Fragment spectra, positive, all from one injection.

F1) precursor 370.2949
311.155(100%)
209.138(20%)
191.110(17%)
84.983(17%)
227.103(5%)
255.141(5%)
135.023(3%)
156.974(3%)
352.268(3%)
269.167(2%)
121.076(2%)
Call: Ion formula C21H40NO4+; adduct and structure open. This scan alone may not settle the call. Some main peaks are unassigned, so the spectrum may be mixed. Retention 308 s.

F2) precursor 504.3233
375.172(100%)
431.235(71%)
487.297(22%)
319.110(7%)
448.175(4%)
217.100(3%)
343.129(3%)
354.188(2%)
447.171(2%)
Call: Ion formula probably C29H47NO4P+. Retention 329 s.
Candidates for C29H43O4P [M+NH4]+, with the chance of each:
- 47% CC(C)(C)c1cc2c(c(C(C)(C)C)c1)OP(=O)(O)Oc1c(cc(C(C)(C)C)cc1C(C)(C)C)C2
- 53% other

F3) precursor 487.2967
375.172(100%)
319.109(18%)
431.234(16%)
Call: Tentatively CC(C)(C)c1cc2c(c(C(C)(C)C)c1)OP(=O)(O)Oc1c(cc(C(C)(C)C)cc1C(C)(C)C)C2 (C29H43O4P, [M+H]+). Likely class: Organic phosphoric acids and derivatives. Retention 331 s.
Candidates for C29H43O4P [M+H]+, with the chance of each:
- 53% CC(C)(C)c1cc2c(c(C(C)(C)C)c1)OP(=O)(O)Oc1c(cc(C(C)(C)C)cc1C(C)(C)C)C2
- 4% CC(C)(C)c1ccc2c(C(C)(C)C)c1Cc1c(C(C)(C)C)ccc(c1C(C)(C)C)OP(=O)(O)O2
- 4% COP1(=O)Oc2c(cc(C(C)(C)C)cc2C(C)(C)C)-c2cc(C(C)(C)C)cc(C(C)(C)C)c2O1
- 4% CC(C)(C)c1cc2c(c(C(C)(C)C)c1)Cc1c(cc(C(C)(C)C)cc1C(C)(C)C)OP(=O)(O)O2
- 35% other

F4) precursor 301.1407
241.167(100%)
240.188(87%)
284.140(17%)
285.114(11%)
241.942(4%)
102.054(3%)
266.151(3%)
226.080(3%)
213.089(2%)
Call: Ion formula probably C16H22NaO4+. This scan alone may not settle the call. Some main peaks are unassigned, so the spectrum may be mixed. Retention 344 s.

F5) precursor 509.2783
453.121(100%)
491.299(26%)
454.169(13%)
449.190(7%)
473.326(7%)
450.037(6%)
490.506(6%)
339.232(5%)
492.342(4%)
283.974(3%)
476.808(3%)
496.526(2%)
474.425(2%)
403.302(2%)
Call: Ion formula C29H43NaO4P+; adduct and structure open. Another ion of the same compound would help confirm this. Some main peaks are unassigned, so the spectrum may be mixed. Retention 362 s.

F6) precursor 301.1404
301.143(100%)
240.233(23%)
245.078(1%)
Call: Ion formula probably C16H22NaO4+. This scan alone may not settle the call. Retention 364 s.

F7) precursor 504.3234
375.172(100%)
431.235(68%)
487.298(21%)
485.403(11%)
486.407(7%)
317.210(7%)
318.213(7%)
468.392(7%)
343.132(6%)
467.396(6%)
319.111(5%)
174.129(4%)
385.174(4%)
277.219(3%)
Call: Ion formula probably C29H47NO4P+. This scan alone may not settle the call. Retention 370 s.
Candidates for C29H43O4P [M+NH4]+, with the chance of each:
- 32% CC(C)(C)c1cc2c(c(C(C)(C)C)c1)OP(=O)(O)Oc1c(cc(C(C)(C)C)cc1C(C)(C)C)C2
- 68% other

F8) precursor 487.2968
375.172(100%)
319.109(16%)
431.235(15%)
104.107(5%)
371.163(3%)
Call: Peaks explained: 431.235 C25H36O4P+, 375.172 C21H28O4P+, 319.109 C17H20O4P+. Tentatively CC(C)(C)c1cc2c(c(C(C)(C)C)c1)OP(=O)(O)Oc1c(cc(C(C)(C)C)cc1C(C)(C)C)C2 (C29H43O4P, [M+H]+). Likely class: Organic phosphoric acids and derivatives. Retention 372 s.
Candidates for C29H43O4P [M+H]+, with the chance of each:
- 52% CC(C)(C)c1cc2c(c(C(C)(C)C)c1)OP(=O)(O)Oc1c(cc(C(C)(C)C)cc1C(C)(C)C)C2
- 4% CC(C)(C)c1ccc2c(C(C)(C)C)c1Cc1c(C(C)(C)C)ccc(c1C(C)(C)C)OP(=O)(O)O2
- 4% COP1(=O)Oc2c(cc(C(C)(C)C)cc2C(C)(C)C)-c2cc(C(C)(C)C)cc(C(C)(C)C)c2O1
- 4% CC(C)(C)c1cc2c(c(C(C)(C)C)c1)Cc1c(cc(C(C)(C)C)cc1C(C)(C)C)OP(=O)(O)O2
- 36% other

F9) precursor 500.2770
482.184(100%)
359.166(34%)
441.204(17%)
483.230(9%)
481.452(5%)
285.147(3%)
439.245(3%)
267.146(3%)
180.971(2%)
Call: Ion formula C25H43NO7P+; adduct and structure open. This scan alone may not settle the call. Some main peaks are unassigned, so the spectrum may be mixed. Retention 374 s.

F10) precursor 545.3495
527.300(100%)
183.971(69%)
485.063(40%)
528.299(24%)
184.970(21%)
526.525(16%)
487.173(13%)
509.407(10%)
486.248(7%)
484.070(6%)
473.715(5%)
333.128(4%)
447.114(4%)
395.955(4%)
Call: Ion formula probably C31H50N2O4P+. Another ion of the same compound would help confirm this. Some main peaks are unassigned, so the spectrum may be mixed. Retention 380 s.

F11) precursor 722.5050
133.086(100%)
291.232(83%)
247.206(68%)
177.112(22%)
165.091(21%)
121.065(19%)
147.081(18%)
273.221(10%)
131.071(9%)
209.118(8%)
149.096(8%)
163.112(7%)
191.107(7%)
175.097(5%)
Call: Fragment formulas: 291.232 C19H31O2+, 247.206 C17H27O+, 177.112 C8H17O4+, 133.086 C6H13O3+. [M+NH4]+ of C37H68O12; a weak lead is CCCCCCCCCc1ccc(OCCOCCOCCOCCOCCOCCOCCOCCOCCOCCOCCO)cc1 or something close to it. Likely class: Phenol ethers. Retention 384 s.
Candidates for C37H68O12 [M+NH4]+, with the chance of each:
- 39% CCCCCCCCCc1ccc(OCCOCCOCCOCCOCCOCCOCCOCCOCCOCCOCCO)cc1
- 5% CCCCCCC(C)(C)c1ccc(OCCOCCOCCOCCOCCOCCOCCOCCOCCOCCOCCO)cc1
- 5% CCC(C)CCC(CC)c1ccc(OCCOCCOCCOCCOCCOCCOCCOCCOCCOCCOCCO)cc1
- 4% CCCCCC(C)(CC)c1ccc(OCCOCCOCCOCCOCCOCCOCCOCCOCCOCCOCCO)cc1
- 47% other

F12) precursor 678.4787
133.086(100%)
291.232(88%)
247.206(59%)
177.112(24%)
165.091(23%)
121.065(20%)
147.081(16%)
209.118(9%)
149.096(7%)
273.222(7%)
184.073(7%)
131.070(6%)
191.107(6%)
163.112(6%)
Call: Peaks explained: 291.232 C19H31O2+, 247.206 C17H27O+, 177.112 C8H17O4+, 165.091 C10H13O2+, 133.086 C6H13O3+, 121.065 C8H9O+. [M+NH4]+ of C35H64O11; a weak lead is CCCCCCCCCc1ccc(OCCOCCOCCOCCOCCOCCOCCOCCOCCOCCO)cc1 or something close to it. Likely class: Phenol ethers. Retention 392 s.
Candidates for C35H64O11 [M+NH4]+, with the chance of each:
- 34% CCCCCCCCCc1ccc(OCCOCCOCCOCCOCCOCCOCCOCCOCCOCCO)cc1
- 6% CC(C)CC(C)CC(C)c1ccc(OCCOCCOCCOCCOCCOCCOCCOCCOCCOCCO)cc1
- 6% CCC(C)CCC(CC)c1ccc(OCCOCCOCCOCCOCCOCCOCCOCCOCCOCCO)cc1
- 4% CCCCCCC(C)(C)c1ccc(OCCOCCOCCOCCOCCOCCOCCOCCOCCOCCO)cc1
- 3% CC(C)CCCCCCc1ccc(OCCOCCOCCOCCOCCOCCOCCOCCOCCOCCO)cc1
- 47% other

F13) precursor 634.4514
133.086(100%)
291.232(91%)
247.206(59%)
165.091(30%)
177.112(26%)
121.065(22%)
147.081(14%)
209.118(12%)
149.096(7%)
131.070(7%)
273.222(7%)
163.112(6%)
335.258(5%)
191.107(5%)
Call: Tentatively Nonoxynol-9, CCCCCCCCCc1ccc(OCCOCCOCCOCCOCCOCCOCCOCCOCCO)cc1 (C33H60O10, [M+NH4]+). Likely class: Phenol ethers. Retention 395 s.
Candidates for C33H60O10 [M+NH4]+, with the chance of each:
- 52% Nonoxynol-9, CCCCCCCCCc1ccc(OCCOCCOCCOCCOCCOCCOCCOCCOCCO)cc1
- 7% CCC(C)CCC(CC)c1ccc(OCCOCCOCCOCCOCCOCCOCCOCCOCCO)cc1
- 6% CCC(C)CC(C)(CC)c1ccc(OCCOCCOCCOCCOCCOCCOCCOCCOCCO)cc1
- 5% CCCCCCC(C)(C)c1ccc(OCCOCCOCCOCCOCCOCCOCCOCCOCCO)cc1
- 30% other

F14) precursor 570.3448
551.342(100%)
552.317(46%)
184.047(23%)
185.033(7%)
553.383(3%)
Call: Ion formula probably C30H51NO7P+. What was isolated is the M+2 isotope of that ion. Retention 396 s.

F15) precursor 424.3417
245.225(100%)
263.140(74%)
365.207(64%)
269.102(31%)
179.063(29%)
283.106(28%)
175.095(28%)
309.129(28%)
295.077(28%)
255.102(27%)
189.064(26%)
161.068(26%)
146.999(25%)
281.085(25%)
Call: Ion formula probably C25H46NO4+. This scan alone may not settle the call. Some main peaks are unassigned, so the spectrum may be mixed. Retention 398 s.

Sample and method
Mass spectrometer: LTQ Velos ETD
Study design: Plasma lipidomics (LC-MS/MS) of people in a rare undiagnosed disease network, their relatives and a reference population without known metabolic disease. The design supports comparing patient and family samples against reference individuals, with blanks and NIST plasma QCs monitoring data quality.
Run type: pooled QC
Method: LC-MS/MS lipidomics positive mode
Study: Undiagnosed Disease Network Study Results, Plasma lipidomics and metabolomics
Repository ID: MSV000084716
